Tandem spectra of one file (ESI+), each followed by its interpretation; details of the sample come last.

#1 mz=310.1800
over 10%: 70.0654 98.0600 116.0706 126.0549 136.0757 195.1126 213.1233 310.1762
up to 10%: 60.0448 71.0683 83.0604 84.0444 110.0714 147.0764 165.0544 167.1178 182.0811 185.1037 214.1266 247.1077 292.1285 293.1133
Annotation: By mass alone: 136.0757 C8H10NO+, 126.0549 C6H8NO2+, 116.0706 C5H10NO2+, 110.0714 C5H8N3+, 98.0600 C5H8NO+, 84.0444 C4H6NO+, 83.0604 C4H7N2+, 70.0654 C4H8N+, 60.0448 C2H6NO+. Possible markers: 136.0757 (tyrosine immonium), 70.0654 (proline immonium). No formula scored well. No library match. Elutes at 0.4 min.

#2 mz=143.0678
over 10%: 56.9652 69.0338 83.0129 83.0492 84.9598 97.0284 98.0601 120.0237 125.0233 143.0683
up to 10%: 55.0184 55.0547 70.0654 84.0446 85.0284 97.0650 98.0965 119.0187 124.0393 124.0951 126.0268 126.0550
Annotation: By mass alone: 98.0601 C5H8NO+, 97.0284 C5H5O2+, 85.0284 C4H5O2+, 84.0446 C4H6NO+, 83.0129 C4H3O2+, 70.0654 C4H8N+, 69.0338 C4H5O+. No formula scored well. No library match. Elutes at 0.4 min.

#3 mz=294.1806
over 10%: 84.0809 [C5H10N+] 129.1022 [C6H13N2O+ (loss of C9H11NO2)] 294.1805 [C15H24N3O3+ precursor]
up to 10%: 70.0654 [C4H8N+] 85.0840 101.1074 [C5H13N2+ (loss of C10H11NO3)] 120.0807 130.0864 147.1128 [C6H15N2O2+ (loss of C9H9NO)] 277.1540 [C15H21N2O3+ (loss of NH3)]
Annotation: Tentatively Lysylphenylalanine, NCCCCC(N)C(=O)NC(Cc1ccccc1)C(=O)O or a related isomer (C15H23N3O3, [M+H]+). Class: Carboxylic acids and derivatives. Elutes at 0.5 min.
Possible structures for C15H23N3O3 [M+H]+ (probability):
- Lysylphenylalanine, NCCCCC(N)C(=O)NC(Cc1ccccc1)C(=O)O, p=0.59
- phenylalanyllysine, NCCCCC(NC(=O)C(N)Cc1ccccc1)C(=O)O, p=0.06
- none of these, p=0.35

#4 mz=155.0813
over 10%: 70.0654 [C4H8N+ (loss of C3H3NO2)] 127.0865 [C6H11N2O+ (loss of CO)] 155.0813 [C7H11N2O2+ precursor]
up to 10%: 56.9652 71.0687 72.9374 81.0699 95.0491 109.0649 110.0713 113.9637 125.0710 126.0548 [C6H8NO2+ (loss of CH3N)] 129.0223 131.9740 137.0707 137.1072 147.0327
Annotation: Tentatively Cyclo-prolylglycine, O=C1NCC(=O)N2CCCC12 or a related isomer (C7H10N2O2, [M+H]+). Class: Carboxylic acids and derivatives. Elutes at 0.5 min.
Possible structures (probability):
- Cyclo-prolylglycine, O=C1NCC(=O)N2CCCC12 as [M+H]+, p=0.63
- Glycyl-L-proline, NCC(=O)N1CCCC1C(=O)O as [M+H-H2O]+, p=0.04
- none of these, p=0.33

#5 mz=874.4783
over 10%: 70.0654 [C4H8N+] 98.0600 [C5H8NO+] 126.0550 [C6H8NO2+] 127.0866 [C6H11N2O+] 129.1022 [C6H13N2O+] 155.0815 [C7H11N2O2+] 186.1237 [C8H16N3O2+] 195.1127 [C10H15N2O2+] 244.1291 [C10H18N3O4+] 252.1341 [C12H18N3O3+] 283.1761 380.2293
up to 10%: 84.0806 147.0764 [C5H11N2O3+] 156.0860 167.1179 [C9H15N2O+] 224.1397 [C11H18N3O2+] 234.1240 349.1869 477.2816
Annotation: Ion C40H64N11O11+, likely [M+H]+ of C40H63N11O11; structure open. Elutes at 0.5 min.
Possible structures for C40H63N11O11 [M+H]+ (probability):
- NCCCCC(NC(=O)CNC(=O)C1CCCN1C(=O)C1CCCN1C(=O)C1CCCN1C(=O)C1CCCN1C(=O)CN)C(=O)N1CCCC1C(=O)NC(CCC(N)=O)C(=O)O (in silico), p=0.14
- none of these, p=0.86

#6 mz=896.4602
over 10%: 70.0654 [C4H8N+] 127.0868 [C6H11N2O+] 155.0817 [C7H11N2O2+] 244.1292 542.2723
up to 10%: 54.9949 101.0712 [C4H9N2O+] 111.0385 169.0597 226.1186 [C10H16N3O3+] 260.9112 273.1328 292.3276 440.2266 478.4293 497.2482 584.1223 [C19H19N11NaO10+] 614.9178 633.2259
Annotation: Ion C40H63N11NaO11+, likely [M+Na]+ of C40H63N11O11; structure open. Class: Polypeptides. This ion alone may not settle the call. Elutes at 0.5 min.

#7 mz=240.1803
over 10%: 70.0654 89.0599 [C4H9O2+ (loss of C6H17NO3)] 123.0442 125.0235 133.0860 137.0236 140.0703 163.0390 181.0488 195.1228 [C8H19O5+ (loss of C2H7N)] 222.0764 223.0606
up to 10%: 101.0597 [C5H9O2+ (loss of C5H17NO3)] 109.0284 110.0603 135.0443 137.0600 194.0818 205.0504 222.1128 223.1080 223.1430
Annotation: Ion formula C10H26NO5+; adduct and structure open. Class: Organooxygen compounds. This scan alone may not settle the call. Elutes at 0.5 min.

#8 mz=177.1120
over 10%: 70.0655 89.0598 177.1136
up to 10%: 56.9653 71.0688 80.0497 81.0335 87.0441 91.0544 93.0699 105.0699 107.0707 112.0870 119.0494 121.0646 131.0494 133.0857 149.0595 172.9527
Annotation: The ion at 89.0598 would be the monomer if this is a proton-bound dimer. By mass alone: 89.0598 C4H9O2+, 70.0655 C4H8N+. Possible markers: 89.0598 (polyethylene glycol unit), 70.0655 (proline immonium). No formula scored well. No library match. Elutes at 0.5 min.

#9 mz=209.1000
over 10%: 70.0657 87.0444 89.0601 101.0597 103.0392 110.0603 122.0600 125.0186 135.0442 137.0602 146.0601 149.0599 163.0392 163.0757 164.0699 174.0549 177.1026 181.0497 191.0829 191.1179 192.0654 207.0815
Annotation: By mass alone: 110.0603 C6H8NO+, 101.0597 C5H9O2+, 70.0657 C4H8N+. Possible markers: 70.0657 (proline immonium). No formula scored well. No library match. Elutes at 0.5 min.

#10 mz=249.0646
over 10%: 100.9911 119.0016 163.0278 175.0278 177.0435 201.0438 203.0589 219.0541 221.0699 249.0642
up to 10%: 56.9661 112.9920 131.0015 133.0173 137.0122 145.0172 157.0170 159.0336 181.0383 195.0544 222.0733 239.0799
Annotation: Probably not a sample metabolite as such: calcium adduct ion, CaC8H17O6+. Elutes at 0.6 min.

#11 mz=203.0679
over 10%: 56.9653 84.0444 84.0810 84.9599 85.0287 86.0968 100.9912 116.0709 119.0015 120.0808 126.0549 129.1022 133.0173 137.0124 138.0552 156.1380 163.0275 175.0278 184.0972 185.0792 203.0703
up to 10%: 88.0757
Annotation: By mass alone: 138.0552 C7H8NO2+, 126.0549 C6H8NO2+, 116.0709 C5H10NO2+, 88.0757 C4H10NO+, 86.0968 C5H12N+, 85.0287 C4H5O2+, 84.0810 C5H10N+, 84.0444 C4H6NO+. Possible markers: 84.0810 (lysine or pipecolate immonium), 84.0444 (glutamate or glutamine fragment). No formula scored well. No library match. Elutes at 0.6 min.

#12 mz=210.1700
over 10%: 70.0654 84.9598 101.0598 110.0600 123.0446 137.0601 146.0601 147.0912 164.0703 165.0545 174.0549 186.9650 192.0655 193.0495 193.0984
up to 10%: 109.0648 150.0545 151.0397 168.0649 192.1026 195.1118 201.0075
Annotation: No formula scored well. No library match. Elutes at 0.6 min.

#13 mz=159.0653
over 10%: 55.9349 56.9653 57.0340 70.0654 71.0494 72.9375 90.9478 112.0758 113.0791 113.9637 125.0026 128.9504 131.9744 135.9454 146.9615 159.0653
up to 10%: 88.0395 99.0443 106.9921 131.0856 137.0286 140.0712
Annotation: By mass alone: 99.0443 C5H7O2+, 88.0395 C3H6NO2+, 71.0494 C4H7O+, 57.0340 C3H5O+. No formula scored well. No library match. Elutes at 0.6 min.

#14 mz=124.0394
over 10%: 96.0444 [C5H6NO+ (loss of CO)] 112.0394 124.0394 [C6H6NO2+ precursor]
up to 10%: 55.0183 [C3H3O+ (loss of C3H3NO)] 56.9651 67.0546 68.0499 [C4H6N+ (loss of C2O2)] 68.9976 [C3HO2+ (loss of C3H5N)] 69.0340 [C4H5O+ (loss of C2HNO)] 78.0338 [C5H4N+ (loss of CH2O2)] 79.0181 [C5H3O+ (loss of CH3NO)] 79.0545 81.0339 [C5H5O+ (loss of HNCO)] 81.0700 83.0128 [C4H3O2+ (loss of C2H3N)] 84.0808 95.0494 95.0856 96.0808 97.0285 [C5H5O2+ (loss of HCN)] 97.0649 100.0244
Annotation: Tentative composition C6H6NO2+. Elutes at 0.6 min.

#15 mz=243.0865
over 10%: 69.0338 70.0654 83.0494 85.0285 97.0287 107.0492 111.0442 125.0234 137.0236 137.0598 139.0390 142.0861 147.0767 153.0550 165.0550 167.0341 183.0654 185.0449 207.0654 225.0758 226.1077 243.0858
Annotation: Neutral losses: H2O to 225.0758, 2 H2O to 207.0654, C2H4O2 to 183.0654, C5H8O4 to 111.0442. By mass alone: 153.0550 C8H9O3+, 147.0767 C5H11N2O3+, 139.0390 C7H7O3+, 125.0234 C6H5O3+, 111.0442 C6H7O2+, 107.0492 C7H7O+, 97.0287 C5H5O2+, 85.0285 C4H5O2+, 83.0494 C5H7O+, 70.0654 C4H8N+, 69.0338 C4H5O+. Possible markers: 70.0654 (proline immonium). No formula scored well. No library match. Elutes at 0.6 min.

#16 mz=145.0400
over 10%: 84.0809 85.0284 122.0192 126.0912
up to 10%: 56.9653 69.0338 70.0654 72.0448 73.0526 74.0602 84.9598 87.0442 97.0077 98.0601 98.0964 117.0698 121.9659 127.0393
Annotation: No formula scored well. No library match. Elutes at 0.6 min.

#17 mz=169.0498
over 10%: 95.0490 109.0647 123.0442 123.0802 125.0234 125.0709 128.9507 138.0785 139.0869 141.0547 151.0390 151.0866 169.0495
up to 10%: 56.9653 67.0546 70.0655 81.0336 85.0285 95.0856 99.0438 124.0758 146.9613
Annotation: Neutral losses: H2O to 151.0390, CO to 141.0547, CH2O2 to 123.0442, C2H2O3 to 95.0490. By mass alone: 141.0547 C7H9O3+, 125.0234 C6H5O3+, 123.0442 C7H7O2+, 109.0647 C7H9O+, 95.0490 C6H7O+, 85.0285 C4H5O2+, 81.0336 C5H5O+, 67.0546 C5H7+. No formula scored well. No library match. Elutes at 0.6 min.

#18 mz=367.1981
over 10%: 70.0655 [C4H8N+] 127.0866 [C6H11N2O+] 155.0816 [C7H11N2O2+] 213.1236 [C10H17N2O3+ (loss of C7H10N2O2)] 252.1344 [C12H18N3O3+ (loss of C5H9NO2)]
up to 10%: 116.0705 [C5H10NO2+] 128.0902 195.1122 214.1267 367.1955 [C17H27N4O5+ precursor]
Annotation: Tentatively NCC(=O)N1CCCC1C(=O)N1CCCC1C(=O)N1CCCC1C(=O)O or a related isomer (C17H26N4O5, [M+H]+). Class: Polypeptides. Elutes at 0.6 min.
Possible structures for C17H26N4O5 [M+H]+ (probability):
- NCC(=O)N1CCCC1C(=O)N1CCCC1C(=O)N1CCCC1C(=O)O, p=0.65
- none of these, p=0.35

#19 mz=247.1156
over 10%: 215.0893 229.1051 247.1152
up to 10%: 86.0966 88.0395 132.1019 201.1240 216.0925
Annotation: Neutral losses: H2O to 229.1051, CH4O to 215.0893. By mass alone: 86.0966 C5H12N+. Tentative formulas, best first: C15H19OS+ (54% of fragment height). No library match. Elutes at 0.6 min.

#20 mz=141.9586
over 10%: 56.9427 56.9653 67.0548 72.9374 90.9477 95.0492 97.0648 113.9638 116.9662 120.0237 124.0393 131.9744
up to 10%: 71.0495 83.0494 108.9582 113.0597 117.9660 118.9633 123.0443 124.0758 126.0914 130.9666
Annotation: Probably not a sample metabolite as such: iron adduct ion, FeC3H4NO2+. Elutes at 0.6 min.

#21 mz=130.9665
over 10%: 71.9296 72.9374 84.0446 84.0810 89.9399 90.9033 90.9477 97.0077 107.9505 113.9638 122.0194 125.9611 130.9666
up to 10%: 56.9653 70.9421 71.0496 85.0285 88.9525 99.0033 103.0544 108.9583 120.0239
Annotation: Likely inorganic or metal-containing ion. Elutes at 0.7 min.

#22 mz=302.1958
over 10%: 102.0915 [C5H12NO+] 123.1171 [C9H15+ (loss of C6H13NO5)] 302.1962 [C15H28NO5+ precursor]
up to 10%: 62.0605 [C2H8NO+] 70.0655 81.0699 103.0950
Annotation: [M+H]+ of C15H27NO5; best candidate, uncertain: CC1(C)CC(OC(=O)CCC(=O)O)CC(C)(C)N1CCO. Elutes at 0.7 min.
Possible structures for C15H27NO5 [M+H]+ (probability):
- CC1(C)CC(OC(=O)CCC(=O)O)CC(C)(C)N1CCO, p=0.64
- CC1(C)CC(O)CC(C)(C)N1CCOC(=O)CCC(=O)O, p=0.05
- CCON1C(C)(C)CC(OC(=O)CCC(=O)O)CC1(C)C, p=0.04
- CC(O)N1C(C)(C)CC(OC(=O)CCC(=O)O)CC1(C)C, p=0.03
- none of these, p=0.24

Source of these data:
Source: Homo sapiens
Instrument: Q Exactive
Extract: 80% methanol
Time: waking
Material: saliva
Project: SEED - Saliva Dataset
Repository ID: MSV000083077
